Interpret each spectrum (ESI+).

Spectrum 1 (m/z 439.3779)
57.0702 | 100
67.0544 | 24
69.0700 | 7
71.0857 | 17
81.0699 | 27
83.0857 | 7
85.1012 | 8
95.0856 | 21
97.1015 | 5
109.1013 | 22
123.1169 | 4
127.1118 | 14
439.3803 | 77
Best ion formula, uncertain: C27H51O4+. RT = 0.1 min.
Peak formulas, by exact mass: 57.0702 C4H9+; 67.0544 C5H7+; 69.0700 C5H9+; 71.0857 C5H11+; 81.0699 C6H9+; 83.0857 C6H11+; 85.1012 C6H13+; 95.0856 C7H11+; 97.1015 C7H13+; 109.1013 C8H13+; 123.1169 C9H15+; 127.1118 C8H15O+; 439.3803 C27H51O4+ precursor

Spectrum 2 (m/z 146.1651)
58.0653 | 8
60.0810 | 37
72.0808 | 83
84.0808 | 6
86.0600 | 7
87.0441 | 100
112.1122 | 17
[M+H]+ of C7H19N3: spermidine, NCCCCNCCCN. Likely class: Organonitrogen compounds. Confidence 0.91. RT = 0.3 min.
Peak formulas, by exact mass: 58.0653 C3H8N+ (C4H12N2 lost); 60.0810 C3H10N+ (C4H10N2 lost); 72.0808 C4H10N+ from *CCCCN
Ranked candidates for C7H19N3 [M+H]+: spermidine, NCCCCNCCCN: 0.91; something else: 0.09

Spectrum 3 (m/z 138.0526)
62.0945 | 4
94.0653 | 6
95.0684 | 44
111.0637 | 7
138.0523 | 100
Best ion formula, uncertain: C5H9NNaO2+. This ion alone may not settle the call. RT = 0.3 min

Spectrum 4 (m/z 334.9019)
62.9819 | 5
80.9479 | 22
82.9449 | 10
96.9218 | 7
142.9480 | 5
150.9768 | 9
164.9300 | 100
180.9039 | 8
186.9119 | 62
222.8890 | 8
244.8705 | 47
Reads as inorganic or metal-containing ion. Confidence 0.65. RT = 0.3 min

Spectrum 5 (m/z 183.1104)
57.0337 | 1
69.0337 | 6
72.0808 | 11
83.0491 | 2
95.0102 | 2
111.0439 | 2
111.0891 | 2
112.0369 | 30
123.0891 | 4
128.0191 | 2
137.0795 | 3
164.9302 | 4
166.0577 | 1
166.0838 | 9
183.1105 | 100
Tentatively Putreanine, NCCCCNCCC(=O)O (C7H16N2O2, [M+Na]+). Likely class: Carboxylic acids and derivatives. Confidence 0.67. RT = 0.3 min.
Peak formulas, by exact mass: 57.0337 C3H5O+; 69.0337 C4H5O+; 72.0808 C4H10N+; 83.0491 C5H7O+; 95.0102 C3H4NaO2+ (C4H12N2 lost); 111.0891 C4H12N2Na+ (C3H4O2 lost); 112.0369 C3H7NNaO2+ (C4H9N lost); 123.0891 C5H12N2Na+ (C2H4O2 lost); 166.0838 C7H13NNaO2+ (NH3 lost); 183.1105 C7H16N2NaO2+ precursor
Ranked candidates for C7H16N2O2 [M+Na]+: Putreanine, NCCCCNCCC(=O)O: 0.67; something else: 0.33

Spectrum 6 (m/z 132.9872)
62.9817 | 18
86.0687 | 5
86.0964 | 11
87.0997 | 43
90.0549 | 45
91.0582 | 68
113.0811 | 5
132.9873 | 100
No confident match or formula. RT = 0.3 min

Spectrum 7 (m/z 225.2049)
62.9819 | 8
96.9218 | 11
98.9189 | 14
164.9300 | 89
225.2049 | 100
Ion formula C10H26N4Na+; adduct and structure open. This ion alone may not settle the call. Much of the strong signal is not assigned to this ion. RT = 0.3 min

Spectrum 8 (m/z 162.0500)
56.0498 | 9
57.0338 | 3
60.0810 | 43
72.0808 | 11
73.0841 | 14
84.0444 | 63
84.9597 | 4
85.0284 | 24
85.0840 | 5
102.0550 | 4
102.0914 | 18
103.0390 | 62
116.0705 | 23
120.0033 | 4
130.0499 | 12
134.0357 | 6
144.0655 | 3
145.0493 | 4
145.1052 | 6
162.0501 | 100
Low-mass fragments fit 84.0444 C4H6NO+. RT = 0.3 min

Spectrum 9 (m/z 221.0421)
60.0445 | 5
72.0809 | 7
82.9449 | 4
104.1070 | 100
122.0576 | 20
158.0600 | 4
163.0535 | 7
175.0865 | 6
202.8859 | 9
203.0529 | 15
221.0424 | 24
Low-mass fragments fit 72.0809 C4H10N+. RT = 0.4 min

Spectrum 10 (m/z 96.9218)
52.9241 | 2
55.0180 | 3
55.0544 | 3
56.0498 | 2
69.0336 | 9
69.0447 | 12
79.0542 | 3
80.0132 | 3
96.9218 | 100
No confident match or formula. RT = 0.4 min

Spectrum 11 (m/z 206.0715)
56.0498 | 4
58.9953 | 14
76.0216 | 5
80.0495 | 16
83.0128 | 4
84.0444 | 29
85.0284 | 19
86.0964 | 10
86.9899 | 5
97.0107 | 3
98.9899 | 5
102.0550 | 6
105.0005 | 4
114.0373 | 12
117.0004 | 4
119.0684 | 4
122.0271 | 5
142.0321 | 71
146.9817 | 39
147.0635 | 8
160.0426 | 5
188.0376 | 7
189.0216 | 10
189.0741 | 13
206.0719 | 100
Low-mass fragments fit 80.0495 C5H6N+. RT = 0.4 min

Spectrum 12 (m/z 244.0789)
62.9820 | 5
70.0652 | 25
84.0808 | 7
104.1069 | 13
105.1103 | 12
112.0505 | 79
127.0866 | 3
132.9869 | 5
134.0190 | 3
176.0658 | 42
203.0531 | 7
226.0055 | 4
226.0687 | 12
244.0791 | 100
Ion C8H15NNaO6+, likely [M+Na]+ of C8H15NO6; structure open. RT = 0.4 min

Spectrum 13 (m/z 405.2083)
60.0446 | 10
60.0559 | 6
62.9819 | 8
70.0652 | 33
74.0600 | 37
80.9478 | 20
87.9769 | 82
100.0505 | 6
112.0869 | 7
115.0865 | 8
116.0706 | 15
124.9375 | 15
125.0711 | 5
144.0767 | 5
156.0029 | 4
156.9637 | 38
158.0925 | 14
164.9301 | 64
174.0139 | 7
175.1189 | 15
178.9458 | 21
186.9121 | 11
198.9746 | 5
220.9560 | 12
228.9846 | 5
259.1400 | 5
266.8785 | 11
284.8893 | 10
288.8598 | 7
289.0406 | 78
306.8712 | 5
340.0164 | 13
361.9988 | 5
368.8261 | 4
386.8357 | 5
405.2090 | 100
Low-mass fragments fit 158.0925 C6H12N3O2+, 144.0767 C5H10N3O2+, 125.0711 C6H9N2O+, 116.0706 C5H10NO2+, 115.0865 C5H11N2O+, 112.0869 C5H10N3+, 100.0505 C3H6N3O+, 74.0600 C3H8NO+, 70.0652 C4H8N+, 60.0446 C2H6NO+. RT = 0.4 min

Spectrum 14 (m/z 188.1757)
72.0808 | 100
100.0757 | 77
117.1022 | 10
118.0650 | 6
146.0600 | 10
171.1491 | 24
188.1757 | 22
Tentatively N1-Acetylspermidine, CC(=O)NCCCNCCCCN (C9H21N3O, [M+H]+). Likely class: Carboximidic acids and derivatives. Confidence 0.51. RT = 0.4 min.
Peak formulas, by exact mass: 72.0808 C4H10N+; 100.0757 C5H10NO+ (C4H12N2 lost); 117.1022 C5H13N2O+ (C4H9N lost); 171.1491 C9H19N2O+ (NH3 lost); 188.1757 C9H22N3O+ precursor
Ranked candidates for C9H21N3O [M+H]+: N1-Acetylspermidine, CC(=O)NCCCNCCCCN: 0.51; N8-Acetylspermidine, CC(=O)NCCCCNCCCN: 0.06; something else: 0.43

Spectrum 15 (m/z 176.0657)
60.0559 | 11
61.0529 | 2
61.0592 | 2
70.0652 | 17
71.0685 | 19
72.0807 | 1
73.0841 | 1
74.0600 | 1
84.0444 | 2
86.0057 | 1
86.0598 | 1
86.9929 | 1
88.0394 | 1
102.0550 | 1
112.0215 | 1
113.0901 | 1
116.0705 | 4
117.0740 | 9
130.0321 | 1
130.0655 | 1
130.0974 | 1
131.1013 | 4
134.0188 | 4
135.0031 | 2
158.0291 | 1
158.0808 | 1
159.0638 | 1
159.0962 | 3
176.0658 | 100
Precursor loses C3H6 to 134.0188. Low-mass fragments fit 88.0394 C3H6NO2+, 74.0600 C3H8NO+. RT = 0.4 min

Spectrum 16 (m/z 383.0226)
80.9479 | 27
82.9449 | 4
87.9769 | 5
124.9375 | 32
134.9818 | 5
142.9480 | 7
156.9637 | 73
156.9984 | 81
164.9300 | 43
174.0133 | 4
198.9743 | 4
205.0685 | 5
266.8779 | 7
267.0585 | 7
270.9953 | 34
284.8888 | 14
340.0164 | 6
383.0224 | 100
Reads as inorganic or metal-containing ion. Confidence 0.65. RT = 0.4 min

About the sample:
Organism or sample type: Mus musculus
Mass spectrometer: Q Exactive
Preparation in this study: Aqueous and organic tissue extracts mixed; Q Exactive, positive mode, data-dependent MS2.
Sample: extract: aqueous and organic extracts mixed; method: Q Exactive, positive mode, ddMS2; material: oesophagus tissue
Data set: Mice GIMap Oesophagus Positive
MassIVE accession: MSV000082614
